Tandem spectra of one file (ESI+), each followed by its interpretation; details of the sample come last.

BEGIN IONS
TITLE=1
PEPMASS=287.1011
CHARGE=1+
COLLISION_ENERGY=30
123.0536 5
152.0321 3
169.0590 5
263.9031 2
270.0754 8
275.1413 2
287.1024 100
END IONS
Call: C13H16N2O4, seen as [M+Na]+; assigned to Phenylacetylglutamine, NC(=O)CCC(NC(=O)Cc1ccccc1)C(=O)O. Elutes at 6.1 min.

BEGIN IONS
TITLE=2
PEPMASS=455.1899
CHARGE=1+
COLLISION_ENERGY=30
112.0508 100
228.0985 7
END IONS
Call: Composition C18H27N6O8+; not identified further. Class: Pyrimidine nucleosides. Confidence 0.97. Elutes at 6.1 min.
Fragment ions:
- m/z 112.0508 C4H6N3O+
- m/z 228.0985 C9H14N3O4+
Candidates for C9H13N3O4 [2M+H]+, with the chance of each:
- 0.30 Deoxycytidine, N=c1ccn(C2CC(O)C(CO)O2)c(O)n1
- 0.03 CC1OC(n2ccc(N)nc2=O)C(O)C1O
- 0.67 not listed

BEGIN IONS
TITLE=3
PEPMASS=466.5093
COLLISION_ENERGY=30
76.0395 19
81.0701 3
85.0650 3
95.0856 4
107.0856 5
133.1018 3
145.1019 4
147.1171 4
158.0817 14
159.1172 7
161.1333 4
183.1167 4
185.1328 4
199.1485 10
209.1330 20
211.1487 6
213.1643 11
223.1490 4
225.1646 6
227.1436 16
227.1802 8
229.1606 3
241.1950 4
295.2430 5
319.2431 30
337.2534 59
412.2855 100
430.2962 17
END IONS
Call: Small ions: 159.1172 C12H15+, 158.0817 C7H12NO3+, 76.0395 C2H6NO2+. Formula: undetermined. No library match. Elutes at 6.3 min.

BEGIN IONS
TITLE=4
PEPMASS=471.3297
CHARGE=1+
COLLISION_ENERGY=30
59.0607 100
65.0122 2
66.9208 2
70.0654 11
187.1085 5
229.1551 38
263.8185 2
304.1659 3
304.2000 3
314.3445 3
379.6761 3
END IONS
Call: Small ions: 70.0654 C4H8N+, 59.0607 C2H7N2+. Formula: undetermined. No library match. Elutes at 6.7 min.

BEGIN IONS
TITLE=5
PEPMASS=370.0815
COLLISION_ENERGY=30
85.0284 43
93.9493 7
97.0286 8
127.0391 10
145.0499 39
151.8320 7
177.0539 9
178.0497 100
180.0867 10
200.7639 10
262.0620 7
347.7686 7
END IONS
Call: Tentative composition C12H20NO10S+. Confidence 0.77. Elutes at 6.8 min.
Fragment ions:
- m/z 85.0284 C4H5O2+
- m/z 97.0286 C5H5O2+
- m/z 127.0391 C6H7O3+
- m/z 145.0499 C6H9O4+
- m/z 178.0497 C9H8NO3+
- m/z 180.0867 C6H14NO5+

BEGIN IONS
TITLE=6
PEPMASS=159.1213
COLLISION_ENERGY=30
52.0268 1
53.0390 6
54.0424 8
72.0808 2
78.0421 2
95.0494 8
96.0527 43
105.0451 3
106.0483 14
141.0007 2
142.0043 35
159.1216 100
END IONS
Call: Formula: undetermined. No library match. Elutes at 6.9 min.

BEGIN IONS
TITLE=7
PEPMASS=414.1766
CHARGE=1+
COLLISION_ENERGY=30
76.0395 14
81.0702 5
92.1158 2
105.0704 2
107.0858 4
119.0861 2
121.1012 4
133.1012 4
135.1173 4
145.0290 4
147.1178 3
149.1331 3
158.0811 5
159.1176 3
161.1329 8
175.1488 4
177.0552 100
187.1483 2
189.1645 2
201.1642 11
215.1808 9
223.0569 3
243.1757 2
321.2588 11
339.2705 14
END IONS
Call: Tentative composition C19H28NO9+. This scan alone may not settle the call. Confidence 0.78. Elutes at 7.0 min.
Fragment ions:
- m/z 81.0702 C6H9+
- m/z 107.0858 C8H11+
- m/z 121.1012 C9H13+
- m/z 158.0811 C7H12NO3+
- m/z 161.1329 C12H17+
- m/z 177.0552 C10H9O3+
- m/z 201.1642 C15H21+
- m/z 215.1808 C16H23+

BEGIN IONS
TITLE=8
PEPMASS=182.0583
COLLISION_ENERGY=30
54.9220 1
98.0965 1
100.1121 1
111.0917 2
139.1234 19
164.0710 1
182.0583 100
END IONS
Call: Composition C7H13KNO2+; not identified further. Another ion of the same compound would help confirm this. Elutes at 7.2 min.

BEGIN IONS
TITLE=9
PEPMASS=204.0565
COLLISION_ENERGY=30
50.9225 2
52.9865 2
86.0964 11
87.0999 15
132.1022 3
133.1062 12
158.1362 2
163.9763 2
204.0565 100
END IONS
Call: Formula: undetermined. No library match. Elutes at 7.8 min.

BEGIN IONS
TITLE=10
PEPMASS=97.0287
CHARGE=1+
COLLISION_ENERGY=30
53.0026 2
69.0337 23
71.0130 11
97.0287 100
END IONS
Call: C5H5O2+; most likely C5H4O2 as [M+H]+. No structure assigned. Confidence 0.87. Elutes at 8.6 min.
Fragment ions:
- m/z 53.0026 C3HO+
- m/z 69.0337 C4H5O+
- m/z 71.0130 C3H3O2+
- m/z 97.0287 C5H5O2+ precursor
Candidates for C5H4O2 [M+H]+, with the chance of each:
- 0.14 4-Pyrone, O=c1ccocc1
- 0.05 2,5-dioxabicyclo[4.1.0]hepta-1(6),3-diene, C1=COC2=C(C2)O1
- 0.81 not listed

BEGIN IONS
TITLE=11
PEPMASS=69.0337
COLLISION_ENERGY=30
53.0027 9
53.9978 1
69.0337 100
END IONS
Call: Tentative composition C4H5O+. Possibly formed in the source. Confidence 0.89. Elutes at 8.6 min.
Fragment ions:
- m/z 53.0027 C3HO+
- m/z 69.0337 C4H5O+ precursor

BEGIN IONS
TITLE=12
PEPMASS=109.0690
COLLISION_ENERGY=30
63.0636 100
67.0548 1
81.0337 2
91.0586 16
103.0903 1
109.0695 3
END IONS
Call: Precursor loses H2O to 91.0586, CH2O2 to 63.0636. Formula: undetermined. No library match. Elutes at 8.8 min.

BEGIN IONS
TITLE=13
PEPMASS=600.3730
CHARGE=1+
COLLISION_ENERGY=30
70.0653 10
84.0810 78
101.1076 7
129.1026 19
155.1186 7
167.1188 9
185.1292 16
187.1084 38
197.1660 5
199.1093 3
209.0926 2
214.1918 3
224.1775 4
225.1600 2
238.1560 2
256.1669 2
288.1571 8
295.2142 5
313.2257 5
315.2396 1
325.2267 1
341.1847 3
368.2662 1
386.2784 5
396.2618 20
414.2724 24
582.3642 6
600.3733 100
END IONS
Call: C27H50N7O8+; most likely C27H49N7O8 as [M+H]+. No structure assigned. Class: Carboxylic acids and derivatives. Confidence 0.85. Elutes at 9.0 min.
Fragment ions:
- m/z 70.0653 C4H8N+
- m/z 84.0810 C5H10N+
- m/z 101.1076 C5H13N2+
- m/z 129.1026 C6H13N2O+
- m/z 155.1186 C8H15N2O+
- m/z 167.1188 C9H15N2O+
- m/z 185.1292 C9H17N2O2+
- m/z 187.1084 C8H15N2O3+
- m/z 197.1660 C11H21N2O+
- m/z 295.2142 C15H27N4O2+
- m/z 396.2618 C19H34N5O4+
- m/z 414.2724 C19H36N5O5+
- m/z 582.3642 C27H48N7O7+
- m/z 600.3733 C27H50N7O8+ precursor

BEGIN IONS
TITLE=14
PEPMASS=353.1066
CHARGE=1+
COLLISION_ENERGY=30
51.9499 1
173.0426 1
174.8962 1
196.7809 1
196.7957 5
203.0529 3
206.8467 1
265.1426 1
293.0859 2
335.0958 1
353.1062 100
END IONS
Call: Composition C11H22NaO11+; not identified further. This scan alone may not settle the call. Elutes at 9.2 min.

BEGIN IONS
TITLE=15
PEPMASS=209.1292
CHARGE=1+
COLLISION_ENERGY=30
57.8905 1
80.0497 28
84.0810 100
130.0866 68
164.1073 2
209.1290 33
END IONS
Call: Composition C11H17N2O2+; not identified further. Class: Carboxylic acids and derivatives. This scan alone may not settle the call. Confidence 0.98. Elutes at 9.4 min.
Fragment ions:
- m/z 80.0497 C5H6N+
- m/z 84.0810 C5H10N+
- m/z 130.0866 C6H12NO2+
- m/z 209.1290 C11H17N2O2+ precursor

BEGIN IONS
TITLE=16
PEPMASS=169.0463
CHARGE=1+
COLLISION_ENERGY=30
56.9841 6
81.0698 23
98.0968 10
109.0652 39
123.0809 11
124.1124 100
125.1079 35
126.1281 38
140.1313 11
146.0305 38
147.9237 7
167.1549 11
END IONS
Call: Formula: undetermined. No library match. Elutes at 10.1 min.

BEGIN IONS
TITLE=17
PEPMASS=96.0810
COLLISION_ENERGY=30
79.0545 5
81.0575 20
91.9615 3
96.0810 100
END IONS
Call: C6H10N+; most likely C6H9N as [M+H]+. No structure assigned. Confidence 0.77. Elutes at 10.8 min.
Fragment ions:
- m/z 79.0545 C6H7+
- m/z 96.0810 C6H10N+ precursor
Candidates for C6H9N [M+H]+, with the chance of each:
- 0.41 2,5-Dimethyl-1H-pyrrole, Cc1ccc(C)[nH]1
- 0.59 not listed

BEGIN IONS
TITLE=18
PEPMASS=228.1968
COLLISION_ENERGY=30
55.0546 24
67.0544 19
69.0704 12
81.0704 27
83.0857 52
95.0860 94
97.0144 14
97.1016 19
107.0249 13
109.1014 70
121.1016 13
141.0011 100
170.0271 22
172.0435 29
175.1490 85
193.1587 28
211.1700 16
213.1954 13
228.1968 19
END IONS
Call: Composition C13H26NO2+; not identified further. Confidence 1.00. Elutes at 12.0 min.
Fragment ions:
- m/z 55.0546 C4H7+
- m/z 67.0544 C5H7+
- m/z 69.0704 C5H9+
- m/z 81.0704 C6H9+
- m/z 83.0857 C6H11+
- m/z 95.0860 C7H11+
- m/z 97.1016 C7H13+
- m/z 109.1014 C8H13+
- m/z 121.1016 C9H13+
- m/z 175.1490 C13H19+
- m/z 193.1587 C13H21O+
- m/z 211.1700 C13H23O2+
- m/z 228.1968 C13H26NO2+ precursor

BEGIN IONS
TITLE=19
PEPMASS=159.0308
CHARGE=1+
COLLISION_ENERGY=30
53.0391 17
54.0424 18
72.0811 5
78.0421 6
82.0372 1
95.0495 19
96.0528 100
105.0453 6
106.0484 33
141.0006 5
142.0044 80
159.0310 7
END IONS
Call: Precursor loses NH3 to 142.0044. Small ions: 95.0495 C6H7O+, 53.0391 C4H5+. Formula: undetermined. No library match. Elutes at 14.3 min.

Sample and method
Species: Homo sapiens
Acquired on: Thermo Q Exactive Plus Orbitrap
Method: HILIC, positive mode
Time: time point 8
Material: jejunum lumen supernatant
Sample: factor: Time point 8
Project: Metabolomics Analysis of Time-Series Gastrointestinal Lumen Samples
